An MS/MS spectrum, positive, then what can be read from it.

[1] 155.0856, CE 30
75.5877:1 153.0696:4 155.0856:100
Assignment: The ion is C12H11+. This scan alone may not settle the call. Retention time: 227 s.

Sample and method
Instrument: Thermo Q Exactive HF hybrid Orbitrap
Preparation in this study: Intestinal content lysed in acetonitrile/methanol/ammonium bicarbonate, protein precipitated with methanol, MTBE liquid-liquid extraction, hydrophilic phase analysed by HILIC ( XBridge BEH Amide) on Q Exactive HF, positive mode.
Sample metadata: run type: pooled QC; chromatography: HILIC; XBridge BEH Amide (100 x 2.1mm,2.5um); material: Feces
Dataset: Short-term alterations in dietary amino acids override host genetic susceptibility and reveal mechanisms of Salmonella Typhimurium small intestine colonization
Repository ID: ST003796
